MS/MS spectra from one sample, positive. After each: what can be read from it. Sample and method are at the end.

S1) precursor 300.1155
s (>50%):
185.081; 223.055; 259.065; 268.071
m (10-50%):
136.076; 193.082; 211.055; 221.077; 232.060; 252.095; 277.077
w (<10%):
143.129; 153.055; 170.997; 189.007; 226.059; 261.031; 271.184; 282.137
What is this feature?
Ion formula probably C14H19O7+. The selected precursor is its M+1 isotope peak. Elutes at 2.1 min.

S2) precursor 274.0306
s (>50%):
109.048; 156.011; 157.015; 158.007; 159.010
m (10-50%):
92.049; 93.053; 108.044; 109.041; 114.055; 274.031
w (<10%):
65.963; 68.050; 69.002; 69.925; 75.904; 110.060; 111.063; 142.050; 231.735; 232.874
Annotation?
Fragments with one fitting formula: 114.055 C5H8NO2+, 108.044 C6H6NO+, 92.049 C6H6N+, 68.050 C4H6N+. Formula: undetermined. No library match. Elutes at 2.3 min.

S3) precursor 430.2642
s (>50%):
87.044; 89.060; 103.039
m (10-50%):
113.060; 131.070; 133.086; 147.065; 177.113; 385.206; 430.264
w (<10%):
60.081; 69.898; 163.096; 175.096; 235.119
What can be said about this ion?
[M+NH4]+ of C18H36O10; best candidate, uncertain: CCOC(=O)COCCOCCOCCOCCOCCOCCOCCO. Likely class: Carboxylic acids and derivatives. (p = 0.68). Elutes at 2.3 min.
Peaks: 87.044: C4H7O2+; 89.060: C4H9O2+; 103.039: C4H7O3+; 113.060: C6H9O2+; 131.070: C6H11O3+; 133.086: C6H13O3+; 147.065: C6H11O4+; 163.096: C7H15O4+; 175.096: C8H15O4+; 177.113: C8H17O4+; 235.119: C10H19O6+; 385.206: C16H33O10+ loss of C2H7N; 430.264: precursor
Ranked candidates for C18H36O10 [M+NH4]+: CCOC(=O)COCCOCCOCCOCCOCCOCCOCCO (68%); COC(=O)CCOCCOCCOCCOCCOCCOCCOCCO (5%); something else (27%)

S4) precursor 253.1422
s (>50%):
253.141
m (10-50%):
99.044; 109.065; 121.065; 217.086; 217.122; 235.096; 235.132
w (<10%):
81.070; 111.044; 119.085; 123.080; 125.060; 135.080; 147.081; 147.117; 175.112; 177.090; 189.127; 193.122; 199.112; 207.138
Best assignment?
Mass differences fit H2O to 235.132, CH2O2 to 207.138, 3 H2O to 199.112, CH2O2 + H2O to 189.127. Fragments with one fitting formula: 147.117 C11H15+, 135.080 C9H11O+, 125.060 C7H9O2+, 123.080 C8H11O+, 121.065 C8H9O+, 119.085 C9H11+, 111.044 C6H7O2+, 109.065 C7H9O+, 99.044 C5H7O2+, 81.070 C6H9+. Formula: undetermined. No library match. Elutes at 2.6 min.

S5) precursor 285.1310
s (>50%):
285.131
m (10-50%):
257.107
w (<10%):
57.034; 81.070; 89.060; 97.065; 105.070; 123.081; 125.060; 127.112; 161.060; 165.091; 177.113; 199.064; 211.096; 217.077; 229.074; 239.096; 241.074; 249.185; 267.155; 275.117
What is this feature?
Fragments with one fitting formula: 127.112 C8H15O+, 105.070 C8H9+, 97.065 C6H9O+, 89.060 C4H9O2+, 81.070 C6H9+, 57.034 C3H5O+. Possible markers: 89.060 (polyethylene glycol unit). Formula: undetermined. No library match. Elutes at 2.8 min.

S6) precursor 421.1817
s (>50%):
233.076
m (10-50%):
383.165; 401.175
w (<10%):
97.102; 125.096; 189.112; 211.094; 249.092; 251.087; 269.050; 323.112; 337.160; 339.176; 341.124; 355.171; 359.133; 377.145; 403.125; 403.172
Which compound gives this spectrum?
Mass differences fit HF to 401.175. Fragments with one fitting formula: 125.096 C8H13O+. Formula: undetermined. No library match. Elutes at 2.9 min.

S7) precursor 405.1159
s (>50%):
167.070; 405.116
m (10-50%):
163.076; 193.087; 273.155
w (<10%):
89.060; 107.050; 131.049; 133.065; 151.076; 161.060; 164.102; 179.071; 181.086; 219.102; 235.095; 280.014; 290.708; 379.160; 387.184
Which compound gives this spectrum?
Fragments with one fitting formula: 167.070 C9H11O3+, 131.049 C9H7O+, 107.050 C7H7O+. Formula: undetermined. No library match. Elutes at 2.9 min.

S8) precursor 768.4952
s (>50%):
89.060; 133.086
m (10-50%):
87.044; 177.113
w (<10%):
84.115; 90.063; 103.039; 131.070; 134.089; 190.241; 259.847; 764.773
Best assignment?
C34H74NO17+; most likely C34H70O17 as [M+NH4]+. No structure assigned. Likely class: Organooxygen compounds. (p = 0.82). Elutes at 3.0 min.
Peaks: 87.044: C4H7O2+; 89.060: C4H9O2+; 103.039: C4H7O3+; 131.070: C6H11O3+; 133.086: C6H13O3+; 177.113: C8H17O4+
Ranked candidates for C34H70O17 [M+NH4]+: CCOCCOCCOCCOCCOCCOCCOCCOCCOCCOCCOCCOCCOCCOCCOCCOCCO (in silico) (14%); something else (86%)

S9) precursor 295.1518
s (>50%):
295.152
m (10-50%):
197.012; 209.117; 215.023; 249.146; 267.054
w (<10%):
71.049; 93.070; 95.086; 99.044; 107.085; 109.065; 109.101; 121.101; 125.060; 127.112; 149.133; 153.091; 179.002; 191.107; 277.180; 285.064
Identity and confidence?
Ion formula probably C14H24NaO5+. This spectrum alone may not be enough to confirm it. (p = 0.67). Elutes at 3.2 min.
Peaks: 71.049: C4H7O+; 93.070: C7H9+; 95.086: C7H11+; 99.044: C5H7O2+; 107.085: C8H11+; 109.065: C7H9O+; 109.101: C8H13+; 121.101: C9H13+; 125.060: C7H9O2+; 127.112: C8H15O+; 149.133: C11H17+; 153.091: C9H13O2+; 191.107: C12H15O2+; 209.117: C12H17O3+ loss of C2H7NaO2; 249.146: C13H22NaO3+ loss of CH2O2; 295.152: precursor

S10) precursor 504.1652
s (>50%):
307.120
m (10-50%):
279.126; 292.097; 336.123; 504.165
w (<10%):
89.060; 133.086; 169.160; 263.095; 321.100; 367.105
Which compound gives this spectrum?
Ranked ion formulas (unconfirmed): C28H26NO8+ (79% of fragment height). The first would be C28H25NO8 as [M+H]+. Under C28H26NO8+: fragment formulas: 336.123 C20H18NO4+, 292.097 C18H14NO3+. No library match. Elutes at 3.3 min.

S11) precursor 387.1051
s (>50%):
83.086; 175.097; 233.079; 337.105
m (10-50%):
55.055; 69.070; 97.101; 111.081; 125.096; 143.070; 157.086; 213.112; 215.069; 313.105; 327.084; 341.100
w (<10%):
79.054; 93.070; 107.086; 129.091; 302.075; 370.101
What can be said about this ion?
Mass differences fit CH2O2 to 341.100, C2H4O2 to 327.084, C2H2O3 to 313.105. Ranked ion formulas (unconfirmed): C13H24O11P+ (97% of fragment height); C18H20NaO8+ (97% of fragment height). The first would be C13H23O11P as [M+H]+. Under C13H24O11P+: fragment formulas: 341.100 C12H22O9P+, 327.084 C11H20O9P+, 313.105 C11H22O8P+, 233.079 C6H18O7P+, 215.069 C6H16O6P+, 213.112 C11H17O4+, 175.097 C8H15O4+, 157.086 C8H13O3+, 143.070 C7H11O3+, 129.091 C7H13O2+, 125.096 C8H13O+, 111.081 C7H11O+, 107.086 C8H11+, 97.101 C7H13+, 93.070 C7H9+, 83.086 C6H11+, 79.054 C6H7+, 69.070 C5H9+, 55.055 C4H7+. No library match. Elutes at 3.5 min.

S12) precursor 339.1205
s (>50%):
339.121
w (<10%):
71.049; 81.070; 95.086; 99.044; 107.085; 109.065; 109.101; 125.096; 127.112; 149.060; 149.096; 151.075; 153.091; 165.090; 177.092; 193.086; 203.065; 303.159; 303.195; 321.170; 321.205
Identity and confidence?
Fragments with one fitting formula: 149.096 C10H13O+, 127.112 C8H15O+, 125.096 C8H13O+, 109.101 C8H13+, 109.065 C7H9O+, 107.085 C8H11+, 99.044 C5H7O2+, 95.086 C7H11+, 81.070 C6H9+, 71.049 C4H7O+. Formula: undetermined. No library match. Elutes at 3.6 min.

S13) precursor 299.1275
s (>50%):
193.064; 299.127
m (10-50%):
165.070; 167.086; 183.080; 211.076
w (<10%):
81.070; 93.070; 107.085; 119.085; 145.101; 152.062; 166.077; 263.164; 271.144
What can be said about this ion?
C18H19O4+; most likely C18H18O4 as [M+H]+. No structure assigned. (p = 0.72). Elutes at 3.6 min.
Peaks: 165.070: C13H9+; 167.086: C13H11+; 183.080: C13H11O+; 193.064: C14H9O+; 211.076: C14H11O2+ loss of C4H8O2; 299.127: precursor

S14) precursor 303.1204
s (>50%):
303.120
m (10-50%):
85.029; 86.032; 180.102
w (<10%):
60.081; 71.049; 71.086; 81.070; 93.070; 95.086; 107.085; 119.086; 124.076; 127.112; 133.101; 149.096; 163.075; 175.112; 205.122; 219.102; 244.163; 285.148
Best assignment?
Ion formula probably C15H20NaO5+. This scan alone may not settle the call. Elutes at 3.6 min.

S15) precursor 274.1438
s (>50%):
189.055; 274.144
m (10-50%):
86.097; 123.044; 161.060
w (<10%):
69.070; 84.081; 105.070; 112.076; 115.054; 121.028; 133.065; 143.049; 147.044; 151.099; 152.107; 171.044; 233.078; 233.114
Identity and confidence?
[M+H]+ of C16H19NO3; best candidate, uncertain: O=C(C=CC=Cc1ccc(O)c(O)c1)N1CCCCC1. Likely class: Piperidines. (p = 0.66). Elutes at 3.6 min.
Peaks: 69.070: C5H9+; 86.097: C5H12N+; 112.076: C6H10NO+; 123.044: C7H7O2+; 147.044: C9H7O2+; 152.107: C9H14NO+; 161.060: C10H9O2+; 171.044: C11H7O2+; 189.055: C11H9O3+ loss of C5H11N; 274.144: precursor
Ranked candidates for C16H19NO3 [M+H]+: O=C(C=CC=Cc1ccc(O)c(O)c1)N1CCCCC1 (66%); something else (34%)

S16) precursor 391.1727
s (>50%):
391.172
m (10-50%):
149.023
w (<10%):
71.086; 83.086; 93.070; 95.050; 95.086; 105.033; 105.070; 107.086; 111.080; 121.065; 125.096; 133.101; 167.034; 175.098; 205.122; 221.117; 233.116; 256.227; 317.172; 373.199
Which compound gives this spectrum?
Ion formula probably C19H28NaO7+. (p = 0.61). Elutes at 3.6 min.
Peaks: 71.086: C5H11+; 83.086: C6H11+; 93.070: C7H9+; 95.050: C6H7O+; 95.086: C7H11+; 105.033: C7H5O+; 105.070: C8H9+; 107.086: C8H11+; 111.080: C7H11O+; 121.065: C8H9O+; 125.096: C8H13O+; 133.101: C10H13+; 149.023: C8H5O3+; 167.034: C8H7O4+; 175.098: C8H15O4+; 205.122: C13H17O2+; 221.117: C13H17O3+; 233.116: C12H18NaO3+; 317.172: C17H26NaO4+ loss of C2H2O3; 391.172: precursor

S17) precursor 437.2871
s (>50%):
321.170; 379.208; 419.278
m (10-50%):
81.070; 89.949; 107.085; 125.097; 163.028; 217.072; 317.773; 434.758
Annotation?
Mass differences fit H2O to 419.278. Fragments with one fitting formula: 125.097 C8H13O+, 107.085 C8H11+, 81.070 C6H9+. Formula: undetermined. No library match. Elutes at 3.7 min.

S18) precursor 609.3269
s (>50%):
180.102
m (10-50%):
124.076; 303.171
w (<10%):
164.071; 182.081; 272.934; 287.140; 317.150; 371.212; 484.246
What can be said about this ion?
C33H45N4O7+; most likely C33H44N4O7 as [M+H]+. No structure assigned. Likely class: Tetrapyrroles and derivatives. (p = 0.86). Elutes at 3.7 min.
Peaks: 124.076: C7H10NO+; 164.071: C9H10NO2+; 180.102: C10H14NO2+; 182.081: C9H12NO3+; 287.140: C16H19N2O3+; 303.171: C17H23N2O3+
Ranked candidates for C33H44N4O7 [M+H]+: CCC1=C(C)C(Cc2[nH]c(Cc3[nH]c(CC4NC(=O)C(C)=C4CCO)c(C)c3CCC(=O)O)c(CCC(=O)O)c2C)NC1=O (30%); CC=C1C(=O)NC(Cc2[nH]c(Cc3[nH]c(=CC4NC(=O)C(C)C4CC)c(=CO)c3CCC(=O)O)c(CCC(=O)O)c2C)C1C (4%); CCC1C(=O)NC(Cc2[nH]c(Cc3[nH]c(C=C4NC(=O)C(C)C4CC)c(C)c3CCC(=O)O)c(CCC(=O)O)c2C)C1=CO (4%); something else (62%)

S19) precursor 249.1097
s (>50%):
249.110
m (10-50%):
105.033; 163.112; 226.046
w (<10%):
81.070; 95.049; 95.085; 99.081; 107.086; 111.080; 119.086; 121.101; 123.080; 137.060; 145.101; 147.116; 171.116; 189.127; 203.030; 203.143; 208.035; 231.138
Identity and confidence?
C12H18NaO4+; most likely C12H18O4 as [M+Na]+. No structure assigned. (p = 0.76). Elutes at 3.8 min.
Peaks: 81.070: C6H9+; 95.049: C6H7O+; 95.085: C7H11+; 99.081: C6H11O+; 105.033: C7H5O+; 107.086: C8H11+; 111.080: C7H11O+; 119.086: C9H11+; 121.101: C9H13+; 123.080: C8H11O+; 137.060: C8H9O2+; 145.101: C11H13+; 147.116: C11H15+; 163.112: C11H15O+ loss of CH3NaO3; 249.110: precursor

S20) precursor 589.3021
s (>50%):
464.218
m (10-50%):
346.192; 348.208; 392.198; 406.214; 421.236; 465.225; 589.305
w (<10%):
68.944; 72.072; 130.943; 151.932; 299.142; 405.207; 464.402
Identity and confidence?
C33H41N4O6+; most likely C33H40N4O6 as [M+H]+. No structure assigned. Likely class: Tetrapyrroles and derivatives. (p = 0.82). Elutes at 3.9 min.
Peaks: 346.192: C22H24N3O+; 348.208: C22H26N3O+; 392.198: C23H26N3O3+; 405.207: C26H29O4+; 421.236: C25H31N3O3+•; 464.218: C26H30N3O5+; 465.225: C26H31N3O5+•; 589.305: precursor
Ranked candidates for C33H40N4O6 [M+H]+: CC=C1C(=CC2=NC(=Cc3[nH]c(CC4NC(=O)C(CC)=C4C)c(C)c3CCC(=O)O)C(CCC(=O)O)=C2C)NC(=O)C1C (in silico) (13%); something else (87%)

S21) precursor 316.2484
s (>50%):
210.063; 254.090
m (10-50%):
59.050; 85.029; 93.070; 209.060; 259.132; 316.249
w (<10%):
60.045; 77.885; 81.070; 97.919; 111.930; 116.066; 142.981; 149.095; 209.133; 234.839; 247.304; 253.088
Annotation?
Composition C17H34NO4+; not identified further. This scan alone may not settle the call. Much of the strong signal is not assigned to this ion. Elutes at 4.0 min.

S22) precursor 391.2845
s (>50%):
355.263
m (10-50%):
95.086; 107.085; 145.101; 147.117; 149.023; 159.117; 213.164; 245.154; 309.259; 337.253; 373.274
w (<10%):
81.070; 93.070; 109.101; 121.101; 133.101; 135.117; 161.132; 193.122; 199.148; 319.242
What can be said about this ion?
Likely 12-Ketolithocholic acid, CC(CCC(=O)O)C1CCC2C3CCC4CC(O)CCC4(C)C3CC(=O)C12C or a close isomer (C24H38O4, [M+H]+). Likely class: Steroids and steroid derivatives. (p = 0.73). Elutes at 4.3 min.
Peaks: 81.070: C6H9+; 93.070: C7H9+; 95.086: C7H11+; 107.085: C8H11+; 109.101: C8H13+; 121.101: C9H13+; 133.101: C10H13+; 135.117: C10H15+; 145.101: C11H13+; 147.117: C11H15+; 149.023: C8H5O3+; 159.117: C12H15+; 161.132: C12H17+; 193.122: C12H17O2+; 199.148: C15H19+; 213.164: C16H21+; 245.154: C16H21O2+; 309.259: C23H33+ loss of CH6O4; 319.242: C24H31+ loss of H8O4; 337.253: C24H33O+ loss of 3 H2O; 355.263: C24H35O2+ loss of 2 H2O; 373.274: C24H37O3+ loss of H2O
Ranked candidates for C24H38O4 [M+H]+: 12-Ketolithocholic acid, CC(CCC(=O)O)C1CCC2C3CCC4CC(O)CCC4(C)C3CC(=O)C12C (28%); 3beta-Hydroxy-11-oxo-5beta-cholan-24-oic Acid, CC(CCC(=O)O)C1CCC2C3CCC4CC(O)CCC4(C)C3C(=O)CC12C (12%); 3alpha,7beta-Dihydroxy-5beta-chol-22-en-24-oic Acid, CC(C=CC(=O)O)C1CCC2C3C(O)CC4CC(O)CCC4(C)C3CCC12C (6%); 7beta-Hydroxy-12-oxo-5beta-cholan-24-oic Acid, CC(CCC(=O)O)C1CCC2C3C(O)CC4CCCCC4(C)C3CC(=O)C12C (5%); something else (49%)

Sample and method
Organism: Homo sapiens
Mass spectrometer: Q Exactive
Run details: method: C18 reverse phase, positive ESI, Q Exactive; clinical group: Staphylococcus aureus device infection; extract: ethanol-water (9:1); treatment: bacteriophage therapy with antibiotics; material: feces swab; time: day 16
Title: Bacteriophage
